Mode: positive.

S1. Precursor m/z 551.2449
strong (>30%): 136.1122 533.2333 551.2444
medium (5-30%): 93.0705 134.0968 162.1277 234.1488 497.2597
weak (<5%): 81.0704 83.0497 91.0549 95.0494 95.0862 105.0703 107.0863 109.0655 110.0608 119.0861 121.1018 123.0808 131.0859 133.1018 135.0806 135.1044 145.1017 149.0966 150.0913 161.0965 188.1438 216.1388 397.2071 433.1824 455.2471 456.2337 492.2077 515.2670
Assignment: Low-mass fragments fit 162.1277 C11H16N+, 150.0913 C9H12NO+, 149.0966 C10H13O+, 136.1122 C9H14N+, 135.0806 C9H11O+, 134.0968 C9H12N+, 131.0859 C10H11+, 123.0808 C8H11O+, 119.0861 C9H11+, 110.0608 C6H8NO+, 109.0655 C7H9O+, 107.0863 C8H11+, 105.0703 C8H9+, 95.0862 C7H11+, 95.0494 C6H7O+, 93.0705 C7H9+, 91.0549 C7H7+, 83.0497 C5H7O+, 81.0704 C6H9+. Formula: undetermined. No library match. Retention 7.6 min.

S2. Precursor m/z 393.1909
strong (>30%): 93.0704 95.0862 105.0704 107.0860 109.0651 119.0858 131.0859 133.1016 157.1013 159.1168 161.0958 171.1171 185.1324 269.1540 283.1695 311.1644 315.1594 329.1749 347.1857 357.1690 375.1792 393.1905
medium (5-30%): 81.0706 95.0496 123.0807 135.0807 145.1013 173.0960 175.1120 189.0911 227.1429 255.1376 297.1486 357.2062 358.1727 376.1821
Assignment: C21H29O7+; most likely C21H28O7 as [M+H]+. No structure assigned. Confidence 0.88. Retention 7.3 min.
Fragment ions: 81.0706 C6H9+; 93.0704 C7H9+; 95.0496 C6H7O+; 95.0862 C7H11+; 105.0704 C8H9+; 107.0860 C8H11+; 109.0651 C7H9O+; 119.0858 C9H11+; 123.0807 C8H11O+; 131.0859 C10H11+; 135.0807 C9H11O+; 159.1168 C12H15+; 171.1171 C13H15+; 173.0960 C12H13O+; 175.1120 C12H15O+; 185.1324 C14H17+; 189.0911 C12H13O2+; 227.1429 C16H19O+ (loss of C5H10O6); 269.1540 C18H21O2+ (loss of C3H8O5); 283.1695 C19H23O2+ (loss of C2H6O5); 297.1486 C19H21O3+ (loss of C2H8O4); 311.1644 C20H23O3+ (loss of CH6O4); 315.1594 C19H23O4+ (loss of C2H6O3); 329.1749 C20H25O4+ (loss of CH2O2 + H2O); 347.1857 C20H27O5+ (loss of CH2O2); 393.1905 C21H29O7+ (precursor)

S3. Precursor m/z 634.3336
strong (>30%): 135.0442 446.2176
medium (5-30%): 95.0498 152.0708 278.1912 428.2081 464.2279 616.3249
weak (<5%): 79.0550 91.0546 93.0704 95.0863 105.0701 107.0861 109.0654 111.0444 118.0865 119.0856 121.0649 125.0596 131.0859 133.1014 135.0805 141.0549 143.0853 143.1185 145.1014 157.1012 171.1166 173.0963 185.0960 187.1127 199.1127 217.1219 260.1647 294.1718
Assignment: Tentative formulas, best first: C32H48N3O10+ (93% of fragment height). If right, neutral C32H47N3O10, [M+H]+. Assuming C32H48N3O10+: fragment formulas: 616.3249 C32H46N3O9+, 464.2279 C24H34NO8+, 446.2176 C24H32NO7+, 428.2081 C24H30NO6+, 278.1912 C20H24N+, 152.0708 C8H10NO2+, 135.0442 C8H7O2+, 95.0498 C6H7O+. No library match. Retention 7.5 min.

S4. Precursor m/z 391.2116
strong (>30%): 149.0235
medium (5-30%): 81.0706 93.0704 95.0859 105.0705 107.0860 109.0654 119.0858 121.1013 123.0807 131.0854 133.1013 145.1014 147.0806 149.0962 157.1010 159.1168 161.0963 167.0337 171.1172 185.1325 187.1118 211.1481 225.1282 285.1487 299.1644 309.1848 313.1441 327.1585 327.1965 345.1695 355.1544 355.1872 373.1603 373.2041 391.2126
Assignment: C22H31O6+; most likely C22H30O6 as [M+H]+. No structure assigned. Confidence 0.83. Retention 7.4 min.
Fragment ions: 81.0706 C6H9+; 93.0704 C7H9+; 95.0859 C7H11+; 105.0705 C8H9+; 107.0860 C8H11+; 109.0654 C7H9O+; 119.0858 C9H11+; 123.0807 C8H11O+; 131.0854 C10H11+; 147.0806 C10H11O+; 149.0235 C8H5O3+; 149.0962 C10H13O+; 159.1168 C12H15+; 167.0337 C8H7O4+; 171.1172 C13H15+; 185.1325 C14H17+; 187.1118 C13H15O+; 211.1481 C16H19+ (loss of C6H12O6); 225.1282 C16H17O+ (loss of C6H14O5); 285.1487 C18H21O3+ (loss of C4H10O3); 299.1644 C19H23O3+ (loss of C3H8O3); 313.1441 C19H21O4+ (loss of C3H10O2); 327.1965 C21H27O3+ (loss of CH2O2 + H2O); 391.2126 C22H31O6+ (precursor)
Chance of each structure for C22H30O6 [M+H]+: CCOC1OC(=O)C23CCC(C)C(C)(CCC4=CC(=O)OC4)C2CCC2OC213, p=0.04; CC12CCC(=O)C=C1CCC1C2C(O)CC2(C)C1CCC2(OC=O)C(=O)CO, p=0.04; C=C1C(=O)C23CC1CCC2C12C(O)OC(OCC)C1C(C)(C)CCC2OC3=O, p=0.03; not listed, p=0.89

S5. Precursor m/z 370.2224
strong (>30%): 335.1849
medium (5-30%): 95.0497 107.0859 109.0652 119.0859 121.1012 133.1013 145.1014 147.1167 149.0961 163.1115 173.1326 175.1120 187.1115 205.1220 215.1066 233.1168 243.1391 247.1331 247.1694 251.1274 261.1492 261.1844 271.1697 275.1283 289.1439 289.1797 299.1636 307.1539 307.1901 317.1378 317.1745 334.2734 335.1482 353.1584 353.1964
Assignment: C19H32NO6+; most likely C19H28O6 as [M+NH4]+. No structure assigned. Retention 7.4 min.

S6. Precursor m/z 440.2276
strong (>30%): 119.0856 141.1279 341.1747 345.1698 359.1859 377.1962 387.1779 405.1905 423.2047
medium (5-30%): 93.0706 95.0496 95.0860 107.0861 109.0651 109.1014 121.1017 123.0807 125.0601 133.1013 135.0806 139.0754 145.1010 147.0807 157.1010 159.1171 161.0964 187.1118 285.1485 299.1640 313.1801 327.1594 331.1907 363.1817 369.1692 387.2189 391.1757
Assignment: C22H34NO8+; most likely C22H30O8 as [M+NH4]+. No structure assigned. Confidence 0.96. Retention 7.4 min.
Fragment ions: 93.0706 C7H9+; 95.0496 C6H7O+; 95.0860 C7H11+; 107.0861 C8H11+; 109.0651 C7H9O+; 109.1014 C8H13+; 119.0856 C9H11+; 123.0807 C8H11O+; 125.0601 C7H9O2+; 135.0806 C9H11O+; 139.0754 C8H11O2+; 141.1279 C9H17O+; 147.0807 C10H11O+; 159.1171 C12H15+; 187.1118 C13H15O+; 313.1801 C20H25O3+ (loss of C2H9NO5); 327.1594 C20H23O4+ (loss of C2H11NO4); 331.1907 C20H27O4+ (loss of C2H7NO4); 341.1747 C21H25O4+ (loss of CH9NO4); 345.1698 C20H25O5+ (loss of C2H9NO3); 359.1859 C21H27O5+ (loss of CH7NO3); 363.1817 C20H27O6+ (loss of C2H7NO2); 377.1962 C21H29O6+ (loss of CH5NO2); 391.1757 C21H27O7+ (loss of CH7NO)

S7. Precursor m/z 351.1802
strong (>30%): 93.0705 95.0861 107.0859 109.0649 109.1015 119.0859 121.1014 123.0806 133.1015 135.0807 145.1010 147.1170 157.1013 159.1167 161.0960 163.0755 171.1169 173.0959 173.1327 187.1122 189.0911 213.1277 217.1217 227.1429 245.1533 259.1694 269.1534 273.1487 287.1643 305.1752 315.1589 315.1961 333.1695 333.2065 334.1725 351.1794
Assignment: C19H27O6+; most likely C19H26O6 as [M+H]+. No structure assigned. Confidence 0.89. Retention 7.5 min.
Fragment ions: 93.0705 C7H9+; 95.0861 C7H11+; 107.0859 C8H11+; 109.0649 C7H9O+; 109.1015 C8H13+; 119.0859 C9H11+; 123.0806 C8H11O+; 135.0807 C9H11O+; 147.1170 C11H15+; 159.1167 C12H15+ (loss of C7H12O6); 163.0755 C10H11O2+ (loss of C9H16O4); 171.1169 C13H15+ (loss of C6H12O6); 173.0959 C12H13O+ (loss of C7H14O5); 173.1327 C13H17+ (loss of C6H10O6); 187.1122 C13H15O+ (loss of C6H12O5); 189.0911 C12H13O2+ (loss of C7H14O4); 213.1277 C15H17O+ (loss of C4H10O5); 227.1429 C16H19O+ (loss of C3H8O5); 259.1694 C17H23O2+ (loss of C2H4O4); 273.1487 C17H21O3+ (loss of C2H6O3); 287.1643 C18H23O3+ (loss of CH2O2 + H2O); 305.1752 C18H25O4+ (loss of CH2O2); 351.1794 C19H27O6+ (precursor)

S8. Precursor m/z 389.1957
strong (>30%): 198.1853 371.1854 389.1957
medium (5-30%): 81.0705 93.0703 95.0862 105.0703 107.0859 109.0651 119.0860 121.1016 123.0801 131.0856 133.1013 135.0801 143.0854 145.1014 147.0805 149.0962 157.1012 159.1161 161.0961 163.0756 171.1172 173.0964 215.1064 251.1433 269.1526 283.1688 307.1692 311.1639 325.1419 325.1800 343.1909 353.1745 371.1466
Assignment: The ion is C22H29O6+. Confidence 0.99. Retention 7.5 min.
Fragment ions: 81.0705 C6H9+; 93.0703 C7H9+; 95.0862 C7H11+; 105.0703 C8H9+; 107.0859 C8H11+; 109.0651 C7H9O+; 119.0860 C9H11+; 123.0801 C8H11O+; 131.0856 C10H11+; 135.0801 C9H11O+; 143.0854 C11H11+; 147.0805 C10H11O+; 149.0962 C10H13O+; 163.0756 C10H11O2+; 171.1172 C13H15+; 173.0964 C12H13O+; 215.1064 C14H15O2+ (loss of C8H14O4); 251.1433 C18H19O+ (loss of C4H10O5); 307.1692 C21H23O2+ (loss of CH6O4); 325.1800 C21H25O3+ (loss of CH2O2 + H2O); 343.1909 C21H27O4+ (loss of CH2O2); 371.1854 C22H27O5+ (loss of H2O); 389.1957 C22H29O6+ (precursor)

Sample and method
Source given for the study: environmental samples
MS platform: Q Exactive
Preparation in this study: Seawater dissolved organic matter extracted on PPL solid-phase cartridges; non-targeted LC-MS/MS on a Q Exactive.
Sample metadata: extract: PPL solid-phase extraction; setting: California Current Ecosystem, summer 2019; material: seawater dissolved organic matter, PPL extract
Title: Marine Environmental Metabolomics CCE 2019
